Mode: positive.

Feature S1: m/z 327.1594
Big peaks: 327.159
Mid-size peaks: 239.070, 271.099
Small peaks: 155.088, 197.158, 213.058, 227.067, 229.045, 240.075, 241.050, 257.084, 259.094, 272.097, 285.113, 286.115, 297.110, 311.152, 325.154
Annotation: Ion C20H23O4+, likely [M+H]+ of C20H22O4; structure open. RT 181 s.

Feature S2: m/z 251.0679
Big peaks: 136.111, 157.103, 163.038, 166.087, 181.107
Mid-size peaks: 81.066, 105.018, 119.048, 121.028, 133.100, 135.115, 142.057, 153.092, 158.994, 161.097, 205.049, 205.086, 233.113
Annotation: By mass alone: 105.018 C3H5O4+. RT 176 s.

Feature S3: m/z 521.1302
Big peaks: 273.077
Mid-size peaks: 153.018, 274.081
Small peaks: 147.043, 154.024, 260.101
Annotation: Composition C24H25O13+; not identified further. RT 184 s.

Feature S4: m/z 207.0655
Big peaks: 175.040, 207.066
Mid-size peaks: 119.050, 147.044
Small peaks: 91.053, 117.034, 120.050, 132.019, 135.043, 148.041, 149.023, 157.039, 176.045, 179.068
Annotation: Composition C11H11O4+; not identified further. This scan alone may not settle the call. RT 162 s.

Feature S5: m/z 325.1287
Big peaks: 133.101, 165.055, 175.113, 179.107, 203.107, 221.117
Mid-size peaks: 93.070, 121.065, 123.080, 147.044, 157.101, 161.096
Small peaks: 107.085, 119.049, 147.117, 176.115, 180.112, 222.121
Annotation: Ion C16H21O7+, likely [M+H]+ of C16H20O7; structure open. RT 167 s.
Annotated peaks: 221.117 C13H17O3+; 203.107 C13H15O2+; 179.107 C11H15O2+; 175.113 C12H15O+; 165.055 C9H9O3+; 161.096 C11H13O+; 157.101 C12H13+; 147.117 C11H15+; 147.044 C9H7O2+; 133.101 C10H13+; 123.080 C8H11O+; 121.065 C8H9O+; 119.049 C8H7O+; 107.085 C8H11+; 93.070 C7H9+

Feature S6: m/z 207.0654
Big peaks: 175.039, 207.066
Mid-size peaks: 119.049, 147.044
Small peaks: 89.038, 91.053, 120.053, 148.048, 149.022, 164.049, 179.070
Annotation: Likely Sinapic acid, COc1cc(C=CC(=O)O)cc(OC)c1O (C11H12O5, [M+H-H2O]+). Class: Cinnamic acids and derivatives. RT 163 s.
Annotated peaks: 207.066 C11H11O4+ (precursor); 179.070 C10H11O3+ (CO lost); 175.039 C10H7O3+ (CH4O lost); 147.044 C9H7O2+ coumaroyl acylium; 119.049 C8H7O+ (C3H4O3 lost)
Possible structures for C11H12O5 [M+H-H2O]+ (probability): Sinapic acid, COc1cc(C=CC(=O)O)cc(OC)c1O, p=0.82; other, p=0.18

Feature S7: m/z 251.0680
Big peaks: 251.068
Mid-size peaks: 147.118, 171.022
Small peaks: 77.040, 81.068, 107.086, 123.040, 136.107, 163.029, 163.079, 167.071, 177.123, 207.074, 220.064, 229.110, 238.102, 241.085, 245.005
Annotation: Composition C14H12NaO3+; not identified further. Another ion of the same compound would help confirm this. RT 181 s.

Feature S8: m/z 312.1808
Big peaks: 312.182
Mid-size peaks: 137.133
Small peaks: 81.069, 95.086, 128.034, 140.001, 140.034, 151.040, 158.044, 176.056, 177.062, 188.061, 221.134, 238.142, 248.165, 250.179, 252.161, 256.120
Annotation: Ion C16H26NO5+, likely [M+H]+ of C16H25NO5; structure open. RT 172 s.
Annotated peaks: 312.182 C16H26NO5+ (precursor); 250.179 C15H24NO2+ (CH2O3 lost); 248.165 C15H22NO2+ (CH2O2 + H2O lost); 176.056 C6H10NO5+; 158.044 C6H8NO4+; 140.034 C6H6NO3+; 137.133 C10H17+; 128.034 C5H6NO3+; 95.086 C7H11+; 81.069 C6H9+

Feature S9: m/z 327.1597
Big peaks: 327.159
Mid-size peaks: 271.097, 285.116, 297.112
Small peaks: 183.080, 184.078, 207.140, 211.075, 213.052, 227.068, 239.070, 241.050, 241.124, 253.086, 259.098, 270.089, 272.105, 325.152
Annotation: Ion C20H23O4+, likely [M+H]+ of C20H22O4; structure open. RT 183 s.

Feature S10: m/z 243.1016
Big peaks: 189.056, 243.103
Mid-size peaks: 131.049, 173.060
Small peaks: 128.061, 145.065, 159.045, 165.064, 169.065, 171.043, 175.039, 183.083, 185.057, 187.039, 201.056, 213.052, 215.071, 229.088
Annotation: Ion C15H15O3+, likely [M+H]+ of C15H14O3; structure open. This scan alone may not settle the call. RT 180 s.
Annotated peaks: 243.103 C15H15O3+ (precursor); 215.071 C13H11O3+ (C2H4 lost); 189.056 C11H9O3+ (C4H6 lost); 187.039 C11H7O3+ (C4H8 lost); 175.039 C10H7O3+ (C5H8 lost); 173.060 C11H9O2+ (C4H6O lost); 169.065 C12H9O+ (C3H6O2 lost); 145.065 C10H9O+ (C5H6O2 lost); 131.049 C9H7O+

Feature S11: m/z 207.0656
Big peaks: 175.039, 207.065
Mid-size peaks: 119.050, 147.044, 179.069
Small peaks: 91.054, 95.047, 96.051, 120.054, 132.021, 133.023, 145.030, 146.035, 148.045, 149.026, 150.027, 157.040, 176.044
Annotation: [M+H-H2O]+ of C11H12O5; best candidate, uncertain: Sinapic acid, COc1cc(C=CC(=O)O)cc(OC)c1O. This scan alone may not settle the call. RT 164 s.
Annotated peaks: 207.065 C11H11O4+ (precursor); 175.039 C10H7O3+ (CH4O lost); 147.044 C9H7O2+ (C2H4O2 lost); 91.054 C7H7+
Possible structures for C11H12O5 [M+H-H2O]+ (probability): Sinapic acid, COc1cc(C=CC(=O)O)cc(OC)c1O, p=0.55; other, p=0.45

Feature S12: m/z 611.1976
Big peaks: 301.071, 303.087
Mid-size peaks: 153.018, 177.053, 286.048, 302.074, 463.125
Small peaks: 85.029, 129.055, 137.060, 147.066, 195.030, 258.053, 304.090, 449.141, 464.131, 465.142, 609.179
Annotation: Likely Hesperidin, COc1ccc(C2CC(=O)c3c(O)cc(OC4OC(COC5OC(C)C(O)C(O)C5O)C(O)C(O)C4O)cc3O2)cc1O or a close isomer (C28H34O15, [M+H]+). Class: Flavonoids. RT 165 s.
Annotated peaks: 463.125 C22H23O11+; 303.087 C16H15O6+; 301.071 C16H13O6+; 286.048 C15H10O6+•; 258.053 C14H10O5+•; 153.018 C7H5O4+; 129.055 C6H9O3+; 85.029 C4H5O2+
Possible structures for C28H34O15 [M+H]+ (probability): Hesperidin, COc1ccc(C2CC(=O)c3c(O)cc(OC4OC(COC5OC(C)C(O)C(O)C5O)C(O)C(O)C4O)cc3O2)cc1O, p=0.35; Neohesperidin, COc1ccc(C2CC(=O)c3c(O)cc(OC4OC(CO)C(O)C(O)C4OC4OC(C)C(O)C(O)C4O)cc3O2)cc1O, p=0.04; Clematin, COc1cc(C2CC(=O)c3c(O)cc(OC4OC(COC5OC(C)C(O)C(O)C5O)C(O)C(O)C4O)cc3O2)ccc1O, p=0.04; COc1ccc(C=CC(=O)c2c(O)cc(OC3OC(CO)C(O)C(O)C3OC3OC(C)C(O)C(O)C3O)cc2O)cc1O, p=0.04; other, p=0.53

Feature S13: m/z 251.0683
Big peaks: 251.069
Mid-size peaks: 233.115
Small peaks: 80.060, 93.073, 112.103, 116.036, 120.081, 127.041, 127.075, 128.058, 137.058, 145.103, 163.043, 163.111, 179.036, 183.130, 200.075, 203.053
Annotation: By mass alone: 127.075 C7H11O2+, 120.081 C8H10N+. Commonly read as 120.081 (phenylalanine immonium), though other structures fit. RT 179 s.

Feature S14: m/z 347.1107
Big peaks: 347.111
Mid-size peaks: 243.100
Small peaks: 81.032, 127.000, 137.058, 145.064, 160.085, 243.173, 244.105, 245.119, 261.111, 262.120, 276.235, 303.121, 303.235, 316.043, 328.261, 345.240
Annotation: Tentative composition C16H20NaO7+. RT 168 s.

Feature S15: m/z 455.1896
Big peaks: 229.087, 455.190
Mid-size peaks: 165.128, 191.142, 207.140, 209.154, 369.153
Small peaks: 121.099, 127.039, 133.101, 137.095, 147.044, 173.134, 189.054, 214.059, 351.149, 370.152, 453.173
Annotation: Ion C20H32NaO10+, likely [M+Na]+ of C20H32O10; structure open. RT 186 s.
Annotated peaks: 455.190 C20H32NaO10+ (precursor); 369.153 C16H26NaO8+ (C4H6O2 lost); 229.087 C14H13O3+; 209.154 C13H21O2+; 191.142 C13H19O+; 189.054 C11H9O3+; 165.128 C11H17O+; 147.044 C9H7O2+; 133.101 C10H13+; 127.039 C6H7O3+

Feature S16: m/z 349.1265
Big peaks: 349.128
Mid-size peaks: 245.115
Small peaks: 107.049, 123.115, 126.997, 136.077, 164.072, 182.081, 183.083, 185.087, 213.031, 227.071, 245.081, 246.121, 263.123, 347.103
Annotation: Tentative composition C16H22NaO7+. RT 174 s.
Annotated peaks: 349.128 C16H22NaO7+ (precursor); 245.115 C13H18NaO3+; 245.081 C14H13O4+

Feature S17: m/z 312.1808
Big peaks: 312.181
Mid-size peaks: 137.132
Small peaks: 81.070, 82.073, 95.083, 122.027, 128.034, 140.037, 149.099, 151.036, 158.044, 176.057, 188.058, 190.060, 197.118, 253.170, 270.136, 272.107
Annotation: Ion C16H26NO5+, likely [M+H]+ of C16H25NO5; structure open. RT 173 s.
Annotated peaks: 312.181 C16H26NO5+ (precursor); 197.118 C11H17O3+; 158.044 C6H8NO4+; 137.132 C10H17+; 128.034 C5H6NO3+; 81.070 C6H9+

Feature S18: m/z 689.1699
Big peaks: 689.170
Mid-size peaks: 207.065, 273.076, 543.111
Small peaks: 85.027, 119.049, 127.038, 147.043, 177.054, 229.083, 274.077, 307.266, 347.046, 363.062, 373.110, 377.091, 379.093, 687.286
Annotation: Tentative composition C30H34NaO17+. RT 178 s.
Annotated peaks: 689.170 C30H34NaO17+ (precursor); 543.111 C24H24NaO13+; 373.110 C14H22NaO10+; 273.076 C15H13O5+; 229.083 C12H14NaO3+; 207.065 C11H11O4+; 177.054 C10H9O3+; 147.043 C9H7O2+; 127.038 C6H7O3+; 119.049 C8H7O+; 85.027 C2H6NaO2+

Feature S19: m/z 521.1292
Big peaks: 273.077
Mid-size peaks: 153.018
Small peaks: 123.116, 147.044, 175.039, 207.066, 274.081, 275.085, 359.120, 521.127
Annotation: Tentatively O=C(O)CC(=O)OCC1OC(Oc2cc(O)c3c(c2)OC(c2ccc(O)cc2)CC3=O)C(O)C(O)C1O or a related isomer (C24H24O13, [M+H]+). Class: Flavonoids. RT 183 s.
Annotated peaks: 521.127 C24H25O13+ (precursor); 273.077 C15H13O5+; 207.066 C11H11O4+; 153.018 C7H5O4+; 147.044 C9H7O2+
Possible structures for C24H24O13 [M+H]+ (probability): O=C(O)CC(=O)OCC1OC(Oc2cc(O)c3c(c2)OC(c2ccc(O)cc2)CC3=O)C(O)C(O)C1O, p=0.58; O=C(O)CC(=O)OCC1OC(OC2=C(c3ccc(O)cc3)OC3C=C(O)C=C(O)C3=C2)C(O)C(O)C1O, p=0.06; other, p=0.36

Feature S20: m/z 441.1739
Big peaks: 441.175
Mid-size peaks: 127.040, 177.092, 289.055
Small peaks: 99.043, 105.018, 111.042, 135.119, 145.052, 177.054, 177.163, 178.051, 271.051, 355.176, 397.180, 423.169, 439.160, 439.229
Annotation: Tentative composition C19H30NaO10+. This scan alone may not settle the call. RT 161 s.

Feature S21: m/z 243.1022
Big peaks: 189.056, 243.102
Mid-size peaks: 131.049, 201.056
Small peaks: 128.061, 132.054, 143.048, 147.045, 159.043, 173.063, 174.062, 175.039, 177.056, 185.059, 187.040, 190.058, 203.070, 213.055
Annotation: Tentative composition C15H15O3+. This scan alone may not settle the call. RT 162 s.
Annotated peaks: 243.102 C15H15O3+ (precursor); 213.055 C13H9O3+ (C2H6 lost); 203.070 C12H11O3+ (C3H4 lost); 189.056 C11H9O3+ (C4H6 lost); 187.040 C11H7O3+ (C4H8 lost); 175.039 C10H7O3+ (C5H8 lost); 147.045 C9H7O2+ (C6H8O lost); 143.048 C10H7O+; 131.049 C9H7O+; 128.061 C10H8+•
Possible structures (probability): Auraptenol, C=C(C)C(O)Cc1c(OC)ccc2ccc(=O)oc12 as [M+H-H2O]+, p=0.17; Micromarin F, COc1ccc2ccc(=O)oc2c1CC=C(C)CO as [M+H-H2O]+, p=0.08; Meranzin, COc1ccc2ccc(=O)oc2c1CC(O)C(C)(C)O as [M+H-2H2O]+, p=0.03; other, p=0.72

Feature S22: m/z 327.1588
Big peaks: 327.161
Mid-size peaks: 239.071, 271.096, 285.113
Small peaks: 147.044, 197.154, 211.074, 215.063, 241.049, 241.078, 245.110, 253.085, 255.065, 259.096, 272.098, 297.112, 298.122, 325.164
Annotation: Losses from the precursor: C3H6 to 285.113, C4H8 to 271.096, C5H8 to 259.096. RT 180 s.

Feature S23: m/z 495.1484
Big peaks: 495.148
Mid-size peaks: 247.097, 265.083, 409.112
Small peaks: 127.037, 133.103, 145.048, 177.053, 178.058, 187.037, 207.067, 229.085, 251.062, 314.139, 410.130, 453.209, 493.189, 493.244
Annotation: Tentative composition C21H28NaO12+. This scan alone may not settle the call. RT 164 s.

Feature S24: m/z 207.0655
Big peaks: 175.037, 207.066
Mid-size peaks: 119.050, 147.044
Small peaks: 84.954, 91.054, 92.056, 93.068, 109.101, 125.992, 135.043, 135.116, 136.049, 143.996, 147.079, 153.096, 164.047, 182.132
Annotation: Composition C11H11O4+; not identified further. May be an in-source fragment. RT 181 s.

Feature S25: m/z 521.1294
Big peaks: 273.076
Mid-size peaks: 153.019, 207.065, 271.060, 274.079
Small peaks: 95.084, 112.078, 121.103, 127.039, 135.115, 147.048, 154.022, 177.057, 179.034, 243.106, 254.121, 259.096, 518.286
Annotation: Tentatively O=C(O)CC(=O)OCC1OC(Oc2cc(O)c3c(c2)OC(c2ccc(O)cc2)CC3=O)C(O)C(O)C1O or a related isomer (C24H24O13, [M+H]+). Class: Flavonoids. RT 185 s.
Annotated peaks: 273.076 C15H13O5+; 271.060 C15H11O5+; 259.096 C15H15O4+; 207.065 C11H11O4+; 179.034 C9H7O4+; 153.019 C7H5O4+; 127.039 C6H7O3+
Possible structures for C24H24O13 [M+H]+ (probability): O=C(O)CC(=O)OCC1OC(Oc2cc(O)c3c(c2)OC(c2ccc(O)cc2)CC3=O)C(O)C(O)C1O, p=0.56; O=C(O)CC(=O)OCC1OC(OC2=C(c3ccc(O)cc3)OC3C=C(O)C=C(O)C3=C2)C(O)C(O)C1O, p=0.06; other, p=0.38

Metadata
Source: Citrus sinensis
MS platform: maXis 4G
Preparation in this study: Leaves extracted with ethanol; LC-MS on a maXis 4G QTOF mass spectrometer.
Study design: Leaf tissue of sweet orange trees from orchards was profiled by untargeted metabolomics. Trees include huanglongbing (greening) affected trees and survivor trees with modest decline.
Material: leaf
Method: maXis 4G LC-MS
Extract: ethanol
Study: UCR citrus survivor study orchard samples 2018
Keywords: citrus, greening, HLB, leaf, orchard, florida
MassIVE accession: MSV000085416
